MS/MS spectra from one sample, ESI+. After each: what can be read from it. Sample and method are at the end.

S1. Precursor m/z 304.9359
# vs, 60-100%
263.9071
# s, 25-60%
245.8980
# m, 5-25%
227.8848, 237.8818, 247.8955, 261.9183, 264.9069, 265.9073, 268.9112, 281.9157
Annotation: Reads as inorganic or metal-containing ion. Eluted at 4 s.

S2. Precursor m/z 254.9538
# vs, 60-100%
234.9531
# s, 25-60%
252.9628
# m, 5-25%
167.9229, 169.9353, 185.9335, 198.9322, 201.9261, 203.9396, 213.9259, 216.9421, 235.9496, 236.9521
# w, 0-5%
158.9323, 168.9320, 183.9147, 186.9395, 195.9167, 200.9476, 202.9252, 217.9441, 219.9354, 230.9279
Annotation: Reads as inorganic or metal-containing ion. Eluted at 9 s.

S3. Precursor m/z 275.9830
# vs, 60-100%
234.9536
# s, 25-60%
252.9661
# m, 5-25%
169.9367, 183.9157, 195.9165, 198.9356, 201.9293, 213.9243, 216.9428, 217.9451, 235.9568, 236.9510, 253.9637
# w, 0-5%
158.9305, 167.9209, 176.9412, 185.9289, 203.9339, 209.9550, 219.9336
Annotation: Reads as inorganic or metal-containing ion. Eluted at 12 s.

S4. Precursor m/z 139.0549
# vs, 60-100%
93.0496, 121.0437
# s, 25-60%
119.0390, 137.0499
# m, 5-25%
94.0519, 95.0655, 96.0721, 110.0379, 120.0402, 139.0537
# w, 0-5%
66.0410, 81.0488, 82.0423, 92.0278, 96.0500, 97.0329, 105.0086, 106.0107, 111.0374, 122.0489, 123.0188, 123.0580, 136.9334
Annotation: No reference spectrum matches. No confident formula. Losses from the precursor: H2O to 121.0437, CO2 to 95.0655, CH2O2 to 93.0496. Eluted at 21 s.

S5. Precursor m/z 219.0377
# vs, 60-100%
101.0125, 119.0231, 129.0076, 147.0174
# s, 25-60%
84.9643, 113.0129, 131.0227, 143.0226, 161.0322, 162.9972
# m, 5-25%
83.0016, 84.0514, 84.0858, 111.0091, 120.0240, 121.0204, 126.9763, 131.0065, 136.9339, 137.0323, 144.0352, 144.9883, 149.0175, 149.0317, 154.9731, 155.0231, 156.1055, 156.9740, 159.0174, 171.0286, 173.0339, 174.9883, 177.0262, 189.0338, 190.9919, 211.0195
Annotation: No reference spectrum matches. Formula candidates: C5H7N4O6+ 0.15. Losses from the precursor: C2H4O2 to 159.0174. Eluted at 21 s.

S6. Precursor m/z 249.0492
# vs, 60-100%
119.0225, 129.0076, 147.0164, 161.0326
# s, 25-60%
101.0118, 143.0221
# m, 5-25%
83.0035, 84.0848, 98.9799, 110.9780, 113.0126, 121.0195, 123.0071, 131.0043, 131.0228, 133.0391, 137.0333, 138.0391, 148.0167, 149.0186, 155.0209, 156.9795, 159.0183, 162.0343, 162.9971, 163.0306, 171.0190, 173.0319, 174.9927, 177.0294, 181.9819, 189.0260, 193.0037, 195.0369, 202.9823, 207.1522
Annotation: Probably not a sample metabolite as such: calcium adduct ion, CaC11H14N2Cl+. Eluted at 23 s.

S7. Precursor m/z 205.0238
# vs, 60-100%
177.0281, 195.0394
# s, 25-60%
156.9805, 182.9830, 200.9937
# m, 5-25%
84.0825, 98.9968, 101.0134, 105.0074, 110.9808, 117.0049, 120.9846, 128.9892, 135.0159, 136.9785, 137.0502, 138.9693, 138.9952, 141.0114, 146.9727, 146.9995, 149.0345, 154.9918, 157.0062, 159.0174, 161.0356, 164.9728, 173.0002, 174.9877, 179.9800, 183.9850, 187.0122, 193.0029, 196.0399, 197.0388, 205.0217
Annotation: Probably not a sample metabolite as such: iron adduct ion, FeC6H15NOS+. A better scan would help confirm this. Eluted at 26 s.

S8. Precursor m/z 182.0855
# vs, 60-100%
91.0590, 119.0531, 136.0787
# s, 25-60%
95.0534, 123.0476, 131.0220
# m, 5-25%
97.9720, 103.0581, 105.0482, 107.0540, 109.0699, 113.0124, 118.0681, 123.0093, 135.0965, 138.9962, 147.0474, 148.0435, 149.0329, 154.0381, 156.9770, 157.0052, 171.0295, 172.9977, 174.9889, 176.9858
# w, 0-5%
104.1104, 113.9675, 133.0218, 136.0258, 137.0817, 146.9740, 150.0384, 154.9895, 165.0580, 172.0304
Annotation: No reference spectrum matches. Formula candidates: C6H16NO3S+ 0.84. Top candidate: [M+H]+ of C6H15NO3S. Losses from the precursor: C2H5NO2 to 107.0540. Eluted at 28 s.

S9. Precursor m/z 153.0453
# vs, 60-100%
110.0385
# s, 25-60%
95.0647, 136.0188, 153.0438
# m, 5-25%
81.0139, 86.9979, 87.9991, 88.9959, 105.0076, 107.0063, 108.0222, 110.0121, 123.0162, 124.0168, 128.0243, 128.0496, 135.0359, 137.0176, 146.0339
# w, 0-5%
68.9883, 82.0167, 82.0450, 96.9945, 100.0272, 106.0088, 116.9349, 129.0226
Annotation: Ion formula probably C10H5N2+. May be an in-source fragment. Some main peaks are unassigned, so the spectrum may be mixed. Eluted at 29 s.

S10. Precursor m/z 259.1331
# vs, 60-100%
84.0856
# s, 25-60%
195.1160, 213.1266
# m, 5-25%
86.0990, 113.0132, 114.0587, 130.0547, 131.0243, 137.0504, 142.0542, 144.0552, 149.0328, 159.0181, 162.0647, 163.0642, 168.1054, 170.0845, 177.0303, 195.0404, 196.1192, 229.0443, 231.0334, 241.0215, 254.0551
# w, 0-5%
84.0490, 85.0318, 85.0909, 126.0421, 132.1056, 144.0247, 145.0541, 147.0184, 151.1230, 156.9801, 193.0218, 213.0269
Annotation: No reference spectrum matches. No confident formula. Losses from the precursor: CH2O2 to 213.1266, CH2O2 + H2O to 195.1160. Eluted at 31 s.

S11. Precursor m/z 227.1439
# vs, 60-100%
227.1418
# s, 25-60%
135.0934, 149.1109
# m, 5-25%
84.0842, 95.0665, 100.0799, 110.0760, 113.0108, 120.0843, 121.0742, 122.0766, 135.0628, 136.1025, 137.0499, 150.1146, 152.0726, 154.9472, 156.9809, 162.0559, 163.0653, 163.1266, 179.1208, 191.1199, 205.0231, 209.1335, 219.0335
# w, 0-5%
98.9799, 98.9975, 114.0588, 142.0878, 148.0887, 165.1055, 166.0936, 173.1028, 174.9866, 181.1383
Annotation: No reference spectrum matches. No confident formula. Losses from the precursor: H2O to 209.1335, CH2O2 + H2O to 163.1266. Eluted at 36 s.

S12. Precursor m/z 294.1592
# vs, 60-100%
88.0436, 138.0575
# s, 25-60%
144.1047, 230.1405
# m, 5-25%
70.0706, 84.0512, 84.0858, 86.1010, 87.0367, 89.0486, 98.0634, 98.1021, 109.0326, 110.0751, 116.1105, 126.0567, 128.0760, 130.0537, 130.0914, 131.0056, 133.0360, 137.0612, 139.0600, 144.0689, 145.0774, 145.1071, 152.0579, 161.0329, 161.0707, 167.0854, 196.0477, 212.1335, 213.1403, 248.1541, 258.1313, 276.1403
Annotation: Ion formula probably C12H24NO7+. A better scan would help confirm this. Some main peaks are unassigned, so the spectrum may be mixed. Eluted at 43 s.

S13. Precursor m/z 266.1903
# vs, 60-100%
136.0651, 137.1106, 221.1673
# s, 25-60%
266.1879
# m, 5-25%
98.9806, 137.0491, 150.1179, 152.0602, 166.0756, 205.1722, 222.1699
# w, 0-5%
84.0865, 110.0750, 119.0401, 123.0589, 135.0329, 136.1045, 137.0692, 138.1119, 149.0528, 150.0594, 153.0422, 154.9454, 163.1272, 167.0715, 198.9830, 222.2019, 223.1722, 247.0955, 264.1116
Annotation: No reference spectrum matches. Formula candidates: C12H29NO3P+ 0.15. Losses from the precursor: CH3NO to 221.1673. Eluted at 44 s.

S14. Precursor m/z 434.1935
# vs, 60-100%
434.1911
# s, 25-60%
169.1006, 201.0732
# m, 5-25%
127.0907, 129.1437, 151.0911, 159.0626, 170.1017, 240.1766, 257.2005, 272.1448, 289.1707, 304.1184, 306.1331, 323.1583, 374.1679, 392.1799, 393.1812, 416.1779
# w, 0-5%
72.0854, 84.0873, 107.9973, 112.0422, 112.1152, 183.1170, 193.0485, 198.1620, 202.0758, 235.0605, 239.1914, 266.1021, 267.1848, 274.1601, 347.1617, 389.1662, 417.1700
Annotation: Ion C17H32N5O4S2+, likely [M+H]+ of C17H31N5O4S2; structure open. A better scan would help confirm this. Eluted at 53 s.

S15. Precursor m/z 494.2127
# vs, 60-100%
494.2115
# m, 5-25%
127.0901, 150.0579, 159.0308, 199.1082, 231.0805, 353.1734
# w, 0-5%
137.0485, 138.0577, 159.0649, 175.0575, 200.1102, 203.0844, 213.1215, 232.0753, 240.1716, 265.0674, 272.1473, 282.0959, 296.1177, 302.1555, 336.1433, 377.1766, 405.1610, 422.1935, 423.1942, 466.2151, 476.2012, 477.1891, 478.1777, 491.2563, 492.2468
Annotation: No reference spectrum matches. Formula candidates: C24H30F2N3O6+ 0.18. Losses from the precursor: NH3 to 477.1891, H2O to 476.2012, CO to 466.2151. Eluted at 59 s.

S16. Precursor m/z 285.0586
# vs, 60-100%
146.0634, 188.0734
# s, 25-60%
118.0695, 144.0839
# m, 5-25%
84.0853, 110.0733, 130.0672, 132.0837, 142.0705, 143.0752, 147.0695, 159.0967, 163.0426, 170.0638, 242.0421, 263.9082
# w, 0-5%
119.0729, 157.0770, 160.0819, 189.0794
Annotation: Ion formula C11H13N2O5S+; adduct and structure open. Eluted at 84 s.

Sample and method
Source: Mus musculus
Mass spectrometer: impact
Preparation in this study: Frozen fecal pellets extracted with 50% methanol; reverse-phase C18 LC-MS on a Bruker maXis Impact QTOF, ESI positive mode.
Material: feces
Health: Chagas disease (infected)
Treatment: Trypanosoma cruzi infection (CL+Luc)
Latitude and longitude as deposited: 32.84 N, 117.26 W
Method: LC-MS C18 positive ESI, maXis Impact
Time: day 90 post-infection
Extract: 50% methanol
Infection phase: post
Tags: Chagas, fecal, Trypanosoma cruzi
Accession: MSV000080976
